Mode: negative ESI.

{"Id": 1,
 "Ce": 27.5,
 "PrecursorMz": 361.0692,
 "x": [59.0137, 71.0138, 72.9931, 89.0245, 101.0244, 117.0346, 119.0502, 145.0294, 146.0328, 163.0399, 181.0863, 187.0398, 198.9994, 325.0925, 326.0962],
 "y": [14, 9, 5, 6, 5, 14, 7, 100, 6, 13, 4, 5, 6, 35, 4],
 "annotation": ["C2H3O2-", "C3H3O2-", "C2HO3-", "C3H5O3-", "C4H5O3-", "C8H5O-", "C8H7O-", "C9H5O2-", "", "C9H7O3-", "", "C11H7O3-", "", "", ""]}
Call: Likely formula C15H18O8 ([M+Cl]-, ion C15H18ClO8-). Class: Cinnamic acids and derivatives.
Possible structures for C15H18O8 [M+Cl]- (probability): 0.21 O=C(C=Cc1ccc(O)cc1)OC1C(O)OC(CO)C(O)C1O; 0.05 O=C(C=Cc1ccc(O)cc1)OC1C(CO)OC(O)C(O)C1O; 0.74 something else

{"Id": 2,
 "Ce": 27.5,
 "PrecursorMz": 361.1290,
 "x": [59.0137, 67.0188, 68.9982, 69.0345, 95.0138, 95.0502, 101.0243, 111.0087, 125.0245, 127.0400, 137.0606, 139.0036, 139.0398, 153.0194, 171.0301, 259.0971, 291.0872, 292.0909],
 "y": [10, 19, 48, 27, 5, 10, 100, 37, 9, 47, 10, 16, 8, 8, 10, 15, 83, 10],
 "annotation": ["C2H3O2-", "C4H3O-", "C3HO2-", "C4H5O-", "C5H3O2-", "C6H7O-", "C4H5O3-", "C5H3O3-", "C6H5O3-", "C6H7O3-", "C8H9O2-", "", "C7H7O3-", "C7H5O4-", "C7H7O5-", "", "C15H15O6- (C4H6O lost)", ""]}
Call: Tentatively C=CC1C(O)OC=C(C(=O)OC)C1CC(=O)OCCc1ccc(O)cc1 or a related isomer (C19H22O7, [M-H]-).
Possible structures for C19H22O7 [M-H]- (probability): 0.29 C=CC1C(O)OC=C(C(=O)OC)C1CC(=O)OCCc1ccc(O)cc1; 0.05 COC(=O)C1=COC(C)C(C=O)C1CC(=O)OCCc1ccc(O)cc1; 0.66 something else

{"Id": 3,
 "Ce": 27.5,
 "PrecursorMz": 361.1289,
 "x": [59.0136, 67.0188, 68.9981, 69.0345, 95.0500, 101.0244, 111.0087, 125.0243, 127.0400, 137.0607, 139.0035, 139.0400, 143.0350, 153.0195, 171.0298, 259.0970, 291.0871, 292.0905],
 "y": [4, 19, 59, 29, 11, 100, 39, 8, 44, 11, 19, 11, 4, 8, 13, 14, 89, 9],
 "annotation": ["C2H3O2-", "C4H3O-", "C3HO2-", "C4H5O-", "C6H7O-", "C4H5O3-", "C5H3O3-", "C6H5O3-", "C6H7O3-", "C8H9O2-", "", "C7H7O3-", "", "C7H5O4-", "C7H7O5-", "", "", ""]}
Call: Tentatively C=CC1C(O)OC=C(C(=O)OC)C1CC(=O)OCCc1ccc(O)cc1 or a related isomer (C19H22O7, [M-H]-).
Possible structures for C19H22O7 [M-H]- (probability): 0.29 C=CC1C(O)OC=C(C(=O)OC)C1CC(=O)OCCc1ccc(O)cc1; 0.05 COC(=O)C1=COC(C)C(C=O)C1CC(=O)OCCc1ccc(O)cc1; 0.66 something else

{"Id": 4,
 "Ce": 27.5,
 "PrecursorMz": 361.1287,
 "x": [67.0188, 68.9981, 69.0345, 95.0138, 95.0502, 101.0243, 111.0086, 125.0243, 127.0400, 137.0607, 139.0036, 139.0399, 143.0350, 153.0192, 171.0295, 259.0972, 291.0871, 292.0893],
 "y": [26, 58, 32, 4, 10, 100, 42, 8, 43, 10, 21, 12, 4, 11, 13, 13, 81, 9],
 "annotation": ["C4H3O-", "C3HO2-", "C4H5O-", "C5H3O2-", "C6H7O-", "C4H5O3-", "C5H3O3-", "C6H5O3-", "C6H7O3-", "C8H9O2-", "", "C7H7O3-", "C6H7O4-", "C7H5O4-", "C7H7O5-", "C15H15O4-", "", ""]}
Call: Tentatively C=CC1C(O)OC=C(C(=O)OC)C1CC(=O)OCCc1ccc(O)cc1 or a related isomer (C19H22O7, [M-H]-).
Possible structures for C19H22O7 [M-H]- (probability): 0.29 C=CC1C(O)OC=C(C(=O)OC)C1CC(=O)OCCc1ccc(O)cc1; 0.05 COC(=O)C1=COC(C)C(C=O)C1CC(=O)OCCc1ccc(O)cc1; 0.66 something else

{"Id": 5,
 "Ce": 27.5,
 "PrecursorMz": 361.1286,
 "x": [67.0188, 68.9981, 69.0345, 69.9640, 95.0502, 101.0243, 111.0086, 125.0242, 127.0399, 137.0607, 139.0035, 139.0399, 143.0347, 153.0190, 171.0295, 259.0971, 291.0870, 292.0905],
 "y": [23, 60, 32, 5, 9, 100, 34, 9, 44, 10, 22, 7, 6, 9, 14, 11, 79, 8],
 "annotation": ["C4H3O-", "C3HO2-", "C4H5O-", "", "C6H7O-", "C4H5O3-", "C5H3O3-", "C6H5O3-", "C6H7O3-", "C8H9O2-", "", "C7H7O3-", "C6H7O4-", "C7H5O4-", "C7H7O5-", "", "", ""]}
Call: Tentatively C=CC1C(O)OC=C(C(=O)OC)C1CC(=O)OCCc1ccc(O)cc1 or a related isomer (C19H22O7, [M-H]-).
Possible structures for C19H22O7 [M-H]- (probability): 0.29 C=CC1C(O)OC=C(C(=O)OC)C1CC(=O)OCCc1ccc(O)cc1; 0.05 COC(=O)C1=COC(C)C(C=O)C1CC(=O)OCCc1ccc(O)cc1; 0.66 something else

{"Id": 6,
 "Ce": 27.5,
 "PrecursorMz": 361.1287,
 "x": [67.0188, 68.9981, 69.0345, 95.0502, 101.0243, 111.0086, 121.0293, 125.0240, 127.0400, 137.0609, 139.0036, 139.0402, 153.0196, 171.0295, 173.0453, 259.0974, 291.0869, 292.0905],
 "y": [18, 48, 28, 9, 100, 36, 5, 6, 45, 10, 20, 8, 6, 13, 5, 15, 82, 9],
 "annotation": ["C4H3O-", "C3HO2-", "C4H5O-", "C6H7O-", "C4H5O3-", "C5H3O3-", "C7H5O2-", "C6H5O3-", "C6H7O3-", "C8H9O2-", "", "C7H7O3-", "C7H5O4-", "C7H7O5-", "C7H9O5-", "C15H15O4-", "", ""]}
Call: Tentatively C=CC1C(O)OC=C(C(=O)OC)C1CC(=O)OCCc1ccc(O)cc1 or a related isomer (C19H22O7, [M-H]-).
Possible structures for C19H22O7 [M-H]- (probability): 0.29 C=CC1C(O)OC=C(C(=O)OC)C1CC(=O)OCCc1ccc(O)cc1; 0.05 COC(=O)C1=COC(C)C(C=O)C1CC(=O)OCCc1ccc(O)cc1; 0.66 something else

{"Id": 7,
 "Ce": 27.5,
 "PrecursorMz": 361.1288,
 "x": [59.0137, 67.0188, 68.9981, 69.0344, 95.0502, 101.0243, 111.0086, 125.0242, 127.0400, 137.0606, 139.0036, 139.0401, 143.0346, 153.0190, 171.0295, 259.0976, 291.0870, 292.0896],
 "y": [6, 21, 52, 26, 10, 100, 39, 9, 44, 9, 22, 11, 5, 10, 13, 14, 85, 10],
 "annotation": ["C2H3O2-", "C4H3O-", "C3HO2-", "C4H5O-", "C6H7O-", "C4H5O3-", "C5H3O3-", "C6H5O3-", "C6H7O3-", "C8H9O2-", "", "C7H7O3-", "C6H7O4-", "C7H5O4-", "C7H7O5-", "C15H15O4-", "", ""]}
Call: Tentatively C=CC1C(O)OC=C(C(=O)OC)C1CC(=O)OCCc1ccc(O)cc1 or a related isomer (C19H22O7, [M-H]-).
Possible structures for C19H22O7 [M-H]- (probability): 0.29 C=CC1C(O)OC=C(C(=O)OC)C1CC(=O)OCCc1ccc(O)cc1; 0.05 COC(=O)C1=COC(C)C(C=O)C1CC(=O)OCCc1ccc(O)cc1; 0.66 something else

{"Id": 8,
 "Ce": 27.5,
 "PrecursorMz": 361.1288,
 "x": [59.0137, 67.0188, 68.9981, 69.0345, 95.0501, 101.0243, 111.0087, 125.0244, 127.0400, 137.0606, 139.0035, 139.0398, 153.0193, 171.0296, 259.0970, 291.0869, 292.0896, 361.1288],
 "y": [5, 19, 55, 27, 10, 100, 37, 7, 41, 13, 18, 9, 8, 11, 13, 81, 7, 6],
 "annotation": ["C2H3O2-", "C4H3O-", "C3HO2-", "C4H5O-", "C6H7O-", "C4H5O3-", "C5H3O3-", "C6H5O3-", "C6H7O3-", "C8H9O2-", "", "C7H7O3-", "C7H5O4-", "C7H7O5-", "", "", "", "C19H21O7- precursor"]}
Call: Tentatively C=CC1C(O)OC=C(C(=O)OC)C1CC(=O)OCCc1ccc(O)cc1 or a related isomer (C19H22O7, [M-H]-).
Possible structures for C19H22O7 [M-H]- (probability): 0.29 C=CC1C(O)OC=C(C(=O)OC)C1CC(=O)OCCc1ccc(O)cc1; 0.05 COC(=O)C1=COC(C)C(C=O)C1CC(=O)OCCc1ccc(O)cc1; 0.66 something else

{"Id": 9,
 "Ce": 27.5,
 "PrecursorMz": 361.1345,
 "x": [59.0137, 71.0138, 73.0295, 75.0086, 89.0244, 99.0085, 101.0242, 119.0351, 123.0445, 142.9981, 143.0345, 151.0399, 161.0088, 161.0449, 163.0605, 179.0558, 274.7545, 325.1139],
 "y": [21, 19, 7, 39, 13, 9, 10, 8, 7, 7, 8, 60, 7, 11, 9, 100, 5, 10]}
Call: Small ions: 119.0351 C4H7O4-, 101.0242 C4H5O3-, 99.0085 C4H3O3-, 89.0244 C3H5O3-, 75.0086 C2H3O3-, 73.0295 C3H5O2-, 71.0138 C3H3O2-, 59.0137 C2H3O2-.

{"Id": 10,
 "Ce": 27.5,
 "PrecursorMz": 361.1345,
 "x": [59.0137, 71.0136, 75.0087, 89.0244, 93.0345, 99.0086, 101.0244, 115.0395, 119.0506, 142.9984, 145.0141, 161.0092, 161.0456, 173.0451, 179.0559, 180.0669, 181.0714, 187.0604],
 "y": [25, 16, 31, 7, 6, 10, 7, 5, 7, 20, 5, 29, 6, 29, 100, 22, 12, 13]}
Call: Mass differences fit C6H12O6 to 181.0714. Small ions: 101.0244 C4H5O3-, 99.0086 C4H3O3-, 93.0345 C6H5O-, 89.0244 C3H5O3-, 75.0087 C2H3O3-, 71.0136 C3H3O2-, 59.0137 C2H3O2-.

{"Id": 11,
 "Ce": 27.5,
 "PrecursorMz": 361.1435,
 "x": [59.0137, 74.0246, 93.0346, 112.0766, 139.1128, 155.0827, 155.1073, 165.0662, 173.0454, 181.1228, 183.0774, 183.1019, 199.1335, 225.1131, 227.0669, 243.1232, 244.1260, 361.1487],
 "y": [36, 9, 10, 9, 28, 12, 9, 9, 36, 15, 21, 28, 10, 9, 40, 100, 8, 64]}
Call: Small ions: 155.0827 C7H11N2O2-, 139.1128 C9H15O-, 112.0766 C6H10NO-, 93.0346 C6H5O-, 74.0246 C2H4NO2-, 59.0137 C2H3O2-.

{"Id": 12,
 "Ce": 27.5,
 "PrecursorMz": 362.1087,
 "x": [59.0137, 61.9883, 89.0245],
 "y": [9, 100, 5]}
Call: Ranked ion formulas (unconfirmed): C14H20NO10- (score 0.67, explains 100%). Under C14H20NO10-: main product ions: 89.0245 C3H5O3-, 59.0137 C2H3O2-.

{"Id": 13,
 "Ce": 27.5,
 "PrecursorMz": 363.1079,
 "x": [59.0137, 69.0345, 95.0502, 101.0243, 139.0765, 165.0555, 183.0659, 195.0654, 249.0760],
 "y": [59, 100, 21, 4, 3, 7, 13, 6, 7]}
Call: Ranked ion formulas (unconfirmed): C12H20N4O7P- (score 0.31, explains 92%). Small ions: 95.0502 C6H7O-, 69.0345 C4H5O-, 59.0137 C2H3O2-.

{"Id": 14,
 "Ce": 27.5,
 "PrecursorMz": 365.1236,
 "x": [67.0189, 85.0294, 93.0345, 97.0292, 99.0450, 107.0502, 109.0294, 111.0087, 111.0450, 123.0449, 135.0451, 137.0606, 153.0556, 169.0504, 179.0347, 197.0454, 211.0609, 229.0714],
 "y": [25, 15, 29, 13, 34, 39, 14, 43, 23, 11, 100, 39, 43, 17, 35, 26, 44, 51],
 "annotation": ["C4H3O-", "C4H5O2-", "C6H5O-", "C5H5O2-", "C5H7O2-", "C7H7O-", "C6H5O2-", "C5H3O3-", "C6H7O2-", "C7H7O2-", "C8H7O2-", "C8H9O2-", "C8H9O3-", "C8H9O4-", "C9H7O4-", "C9H9O5-", "C10H11O5-", "C10H13O6-"]}
Call: Best ion formula, uncertain: C18H21O8-.
Possible structures for C18H22O8 [M-H]- (probability): 0.06 C=C(C)C(=O)OC(C)C(C)C(=O)OC1C2CC3C1OC(=O)C3C2C(=O)O; 0.05 C=C(C)C(=O)OCCCCC(=O)OC1C2CC3C(=O)OC1(C(=O)O)C3C2; 0.05 C=C(C)C(=O)OC(CC)CC(=O)OC1C2CC3C1OC(=O)C3C2C(=O)O; 0.04 C=C(C)C(=O)OCCCCC(=O)OC1C2CC3C1OC(=O)C3C2C(=O)O; 0.03 C=C(C)C(=O)OC(C)CCC(=O)OC1C2CC3C1OC(=O)C3C2C(=O)O; 0.77 something else

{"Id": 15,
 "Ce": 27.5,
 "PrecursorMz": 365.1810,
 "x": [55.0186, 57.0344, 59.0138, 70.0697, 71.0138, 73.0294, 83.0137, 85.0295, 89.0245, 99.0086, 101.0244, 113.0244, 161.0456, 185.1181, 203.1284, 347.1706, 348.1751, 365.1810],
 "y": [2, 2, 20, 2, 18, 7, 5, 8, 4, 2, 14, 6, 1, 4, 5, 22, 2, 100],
 "annotation": ["C3H3O-", "C3H5O-", "C2H3O2-", "", "C3H3O2-", "C3H5O2-", "C4H3O2-", "C4H5O2-", "C3H5O3-", "C4H3O3-", "C4H5O3-", "C5H5O3-", "C6H9O5-", "C10H17O3-", "", "", "", "C16H29O9- precursor"]}
Call: Likely formula C16H30O9 ([M-H]-, ion C16H29O9-).

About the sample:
Study organism: Osmanthus fragrans
Acquired on: Q Exactive
Dataset: Reference metabolome of Osmanthus fragrans, several tissues, redundant spectra removed
